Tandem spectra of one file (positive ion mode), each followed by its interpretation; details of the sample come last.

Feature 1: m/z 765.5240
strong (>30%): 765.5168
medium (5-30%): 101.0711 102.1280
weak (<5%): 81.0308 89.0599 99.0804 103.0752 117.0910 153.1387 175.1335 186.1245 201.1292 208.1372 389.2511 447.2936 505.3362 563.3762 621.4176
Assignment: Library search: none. No confident formula. By mass alone: 153.1387 C9H17N2+, 102.1280 C6H16N+, 101.0711 C4H9N2O+, 89.0599 C4H9O2+. It comes off at 54.9 min.

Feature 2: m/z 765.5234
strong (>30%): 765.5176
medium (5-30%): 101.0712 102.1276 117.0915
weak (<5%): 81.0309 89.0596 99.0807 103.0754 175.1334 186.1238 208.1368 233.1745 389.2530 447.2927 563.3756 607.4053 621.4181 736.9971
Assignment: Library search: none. No confident formula. By mass alone: 102.1276 C6H16N+, 101.0712 C4H9N2O+, 89.0596 C4H9O2+. It comes off at 54.5 min.

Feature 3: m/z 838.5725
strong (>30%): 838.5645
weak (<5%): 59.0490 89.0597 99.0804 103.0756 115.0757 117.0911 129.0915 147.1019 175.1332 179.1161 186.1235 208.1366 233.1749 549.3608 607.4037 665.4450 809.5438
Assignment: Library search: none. No confident formula. By mass alone: 89.0597 C4H9O2+, 59.0490 C3H7O+. Possible markers: 89.0597 (polyethylene glycol unit). It comes off at 54.8 min.

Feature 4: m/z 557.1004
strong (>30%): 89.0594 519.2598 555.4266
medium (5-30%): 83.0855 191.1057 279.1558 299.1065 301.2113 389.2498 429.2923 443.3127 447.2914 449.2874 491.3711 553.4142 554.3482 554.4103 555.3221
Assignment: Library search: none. No confident formula. By mass alone: 89.0594 C4H9O2+, 83.0855 C6H11+. Possible markers: 89.0594 (polyethylene glycol unit). It comes off at 54.5 min.

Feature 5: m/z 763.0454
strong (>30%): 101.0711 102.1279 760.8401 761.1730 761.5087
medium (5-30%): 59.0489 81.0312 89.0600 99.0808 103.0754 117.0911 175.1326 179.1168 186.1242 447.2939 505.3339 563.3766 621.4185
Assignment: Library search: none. No confident formula. By mass alone: 102.1279 C6H16N+, 101.0711 C4H9N2O+, 89.0600 C4H9O2+, 59.0489 C3H7O+. It comes off at 54.9 min.

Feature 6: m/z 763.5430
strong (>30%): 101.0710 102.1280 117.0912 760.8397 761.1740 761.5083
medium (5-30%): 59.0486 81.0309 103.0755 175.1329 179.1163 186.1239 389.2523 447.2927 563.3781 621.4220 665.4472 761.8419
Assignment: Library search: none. No confident formula. By mass alone: 102.1280 C6H16N+, 101.0710 C4H9N2O+, 59.0486 C3H7O+. It comes off at 54.5 min.

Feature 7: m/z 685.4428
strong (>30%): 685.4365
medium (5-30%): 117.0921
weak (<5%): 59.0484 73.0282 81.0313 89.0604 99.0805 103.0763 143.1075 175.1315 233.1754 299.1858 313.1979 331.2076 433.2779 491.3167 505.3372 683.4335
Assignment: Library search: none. No confident formula. By mass alone: 143.1075 C8H15O2+, 117.0921 C6H13O2+, 103.0763 C5H11O2+, 89.0604 C4H9O2+, 73.0282 C3H5O2+, 59.0484 C3H7O+. Possible markers: 89.0604 (polyethylene glycol unit). It comes off at 54.4 min.

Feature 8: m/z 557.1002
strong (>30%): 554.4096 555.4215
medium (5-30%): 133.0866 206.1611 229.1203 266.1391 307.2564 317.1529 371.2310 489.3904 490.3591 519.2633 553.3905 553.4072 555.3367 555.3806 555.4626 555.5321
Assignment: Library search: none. No confident formula. By mass alone: 133.0866 C6H13O3+. Possible markers: 133.0866 (polyethylene glycol unit). It comes off at 54.5 min.

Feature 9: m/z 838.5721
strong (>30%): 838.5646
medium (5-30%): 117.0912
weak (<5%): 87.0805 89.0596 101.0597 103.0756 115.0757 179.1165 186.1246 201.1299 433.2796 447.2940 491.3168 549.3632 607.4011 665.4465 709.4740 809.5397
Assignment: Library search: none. No confident formula. By mass alone: 89.0596 C4H9O2+. Possible markers: 89.0596 (polyethylene glycol unit). It comes off at 54.5 min.

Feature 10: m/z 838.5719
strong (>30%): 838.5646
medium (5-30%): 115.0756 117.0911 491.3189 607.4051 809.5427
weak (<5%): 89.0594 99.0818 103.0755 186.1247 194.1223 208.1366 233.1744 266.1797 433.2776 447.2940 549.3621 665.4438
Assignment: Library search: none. No confident formula. By mass alone: 89.0594 C4H9O2+. Possible markers: 89.0594 (polyethylene glycol unit). It comes off at 54.4 min.

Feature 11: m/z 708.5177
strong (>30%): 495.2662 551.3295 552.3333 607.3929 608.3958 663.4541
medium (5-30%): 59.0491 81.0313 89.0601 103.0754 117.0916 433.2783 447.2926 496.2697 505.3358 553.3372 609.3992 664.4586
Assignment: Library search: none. No confident formula. Neutral losses: C2H7N to 663.4541. By mass alone: 117.0916 C6H13O2+, 89.0601 C4H9O2+, 59.0491 C3H7O+. It comes off at 54.7 min.

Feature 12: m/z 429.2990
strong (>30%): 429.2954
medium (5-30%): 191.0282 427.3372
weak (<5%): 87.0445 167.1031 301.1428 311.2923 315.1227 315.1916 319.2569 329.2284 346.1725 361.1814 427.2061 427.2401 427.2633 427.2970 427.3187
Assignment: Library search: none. No confident formula. By mass alone: 87.0445 C4H7O2+. It comes off at 54.6 min.

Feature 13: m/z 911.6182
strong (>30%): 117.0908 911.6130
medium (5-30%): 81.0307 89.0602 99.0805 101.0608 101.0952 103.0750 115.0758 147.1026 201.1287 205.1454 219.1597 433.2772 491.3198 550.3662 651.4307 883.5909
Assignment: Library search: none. No confident formula. By mass alone: 101.0608 C5H9O2+, 89.0602 C4H9O2+. Possible markers: 89.0602 (polyethylene glycol unit). It comes off at 54.6 min.

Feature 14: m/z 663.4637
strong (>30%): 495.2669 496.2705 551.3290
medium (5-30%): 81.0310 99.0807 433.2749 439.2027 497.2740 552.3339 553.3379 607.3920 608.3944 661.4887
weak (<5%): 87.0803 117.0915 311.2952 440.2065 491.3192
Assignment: Likely Tris(2,4-di-tert-butylphenyl)phosphate, CC(C)(C)c1ccc(OP(=O)(Oc2ccc(C(C)(C)C)cc2C(C)(C)C)Oc2ccc(C(C)(C)C)cc2C(C)(C)C)c(C(C)(C)C)c1 (C42H63O4P, [M+H]+). (p = 0.81). It comes off at 54.7 min.
Peak formulas, by exact mass: 87.0803: C5H11O+; 99.0807: C6H11O+; 439.2027: C26H32O4P+; 495.2669: C30H40O4P+; 551.3290: C34H48O4P+; 607.3920: C38H56O4P+ loss of C4H8
Ranked candidates for C42H63O4P [M+H]+: Tris(2,4-di-tert-butylphenyl)phosphate, CC(C)(C)c1ccc(OP(=O)(Oc2ccc(C(C)(C)C)cc2C(C)(C)C)Oc2ccc(C(C)(C)C)cc2C(C)(C)C)c(C(C)(C)C)c1, p=81%; other, p=19%

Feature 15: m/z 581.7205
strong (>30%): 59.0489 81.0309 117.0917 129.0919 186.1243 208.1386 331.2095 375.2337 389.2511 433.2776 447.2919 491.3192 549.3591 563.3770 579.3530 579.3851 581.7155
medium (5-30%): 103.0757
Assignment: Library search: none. No confident formula. By mass alone: 129.0919 C7H13O2+, 117.0917 C6H13O2+, 59.0489 C3H7O+. It comes off at 54.3 min.

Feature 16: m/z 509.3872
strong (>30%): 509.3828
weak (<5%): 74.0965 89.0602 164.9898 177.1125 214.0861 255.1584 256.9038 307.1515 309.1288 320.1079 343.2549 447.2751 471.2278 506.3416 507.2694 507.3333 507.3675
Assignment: Tentative composition C30H53O6+. It comes off at 54.5 min.

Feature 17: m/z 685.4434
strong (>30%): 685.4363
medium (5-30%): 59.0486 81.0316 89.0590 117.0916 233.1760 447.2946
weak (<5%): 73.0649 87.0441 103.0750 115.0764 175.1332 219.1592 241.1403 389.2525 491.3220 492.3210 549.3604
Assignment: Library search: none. No confident formula. By mass alone: 117.0916 C6H13O2+, 115.0764 C6H11O2+, 89.0590 C4H9O2+, 87.0441 C4H7O2+, 59.0486 C3H7O+. Possible markers: 89.0590 (polyethylene glycol unit). It comes off at 54.4 min.

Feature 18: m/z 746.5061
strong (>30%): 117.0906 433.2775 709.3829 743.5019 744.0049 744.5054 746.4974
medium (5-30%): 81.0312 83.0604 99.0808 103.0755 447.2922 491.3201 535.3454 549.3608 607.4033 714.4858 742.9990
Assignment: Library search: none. No confident formula. By mass alone: 83.0604 C4H7N2+. It comes off at 54.8 min.

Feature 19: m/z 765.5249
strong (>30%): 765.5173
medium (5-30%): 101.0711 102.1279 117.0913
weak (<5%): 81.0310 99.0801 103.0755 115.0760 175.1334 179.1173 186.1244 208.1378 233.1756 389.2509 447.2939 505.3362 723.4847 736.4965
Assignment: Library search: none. No confident formula. By mass alone: 115.0760 C6H11O2+, 102.1279 C6H16N+, 101.0711 C4H9N2O+. It comes off at 54.4 min.

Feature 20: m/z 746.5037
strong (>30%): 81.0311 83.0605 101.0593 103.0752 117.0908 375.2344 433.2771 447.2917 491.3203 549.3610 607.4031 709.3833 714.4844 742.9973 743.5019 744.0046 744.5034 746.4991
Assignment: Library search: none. No confident formula. By mass alone: 83.0605 C4H7N2+. It comes off at 54.7 min.

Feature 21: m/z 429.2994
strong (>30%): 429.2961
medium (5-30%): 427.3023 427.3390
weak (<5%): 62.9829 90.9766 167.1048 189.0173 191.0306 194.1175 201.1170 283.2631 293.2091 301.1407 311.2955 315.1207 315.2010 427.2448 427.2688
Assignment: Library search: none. No confident formula. It comes off at 54.6 min.

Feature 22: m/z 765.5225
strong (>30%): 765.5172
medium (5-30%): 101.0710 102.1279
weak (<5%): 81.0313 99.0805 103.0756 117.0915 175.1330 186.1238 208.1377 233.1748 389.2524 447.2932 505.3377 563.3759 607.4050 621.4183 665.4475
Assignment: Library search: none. No confident formula. By mass alone: 102.1279 C6H16N+, 101.0710 C4H9N2O+. It comes off at 54.8 min.

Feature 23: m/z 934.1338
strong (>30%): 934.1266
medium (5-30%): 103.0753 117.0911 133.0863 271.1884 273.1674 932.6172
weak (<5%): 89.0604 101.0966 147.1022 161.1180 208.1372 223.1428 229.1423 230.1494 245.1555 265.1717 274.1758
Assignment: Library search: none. No confident formula. By mass alone: 161.1180 C8H17O3+, 147.1022 C7H15O3+, 101.0966 C6H13O+, 89.0604 C4H9O2+. Possible markers: 89.0604 (polyethylene glycol unit). It comes off at 54.7 min.

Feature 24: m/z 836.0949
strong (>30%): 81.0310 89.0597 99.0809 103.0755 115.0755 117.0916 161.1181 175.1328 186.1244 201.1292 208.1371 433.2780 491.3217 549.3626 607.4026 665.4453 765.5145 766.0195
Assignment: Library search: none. No confident formula. By mass alone: 161.1181 C8H17O3+, 117.0916 C6H13O2+, 89.0597 C4H9O2+. Possible markers: 89.0597 (polyethylene glycol unit). It comes off at 54.7 min.

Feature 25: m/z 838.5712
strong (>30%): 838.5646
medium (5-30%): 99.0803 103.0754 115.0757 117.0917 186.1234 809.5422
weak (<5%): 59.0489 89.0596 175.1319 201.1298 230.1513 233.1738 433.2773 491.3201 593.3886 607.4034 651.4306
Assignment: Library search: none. No confident formula. By mass alone: 117.0917 C6H13O2+, 89.0596 C4H9O2+, 59.0489 C3H7O+. Possible markers: 89.0596 (polyethylene glycol unit). It comes off at 54.4 min.

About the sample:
Organism or sample type: Nocardia
Instrument: maXis
Study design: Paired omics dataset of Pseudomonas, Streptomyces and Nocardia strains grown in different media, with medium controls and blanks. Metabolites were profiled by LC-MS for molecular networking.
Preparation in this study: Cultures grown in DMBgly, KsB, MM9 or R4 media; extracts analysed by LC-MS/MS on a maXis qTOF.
Medium: MM9
Strain: IFM0406
Title: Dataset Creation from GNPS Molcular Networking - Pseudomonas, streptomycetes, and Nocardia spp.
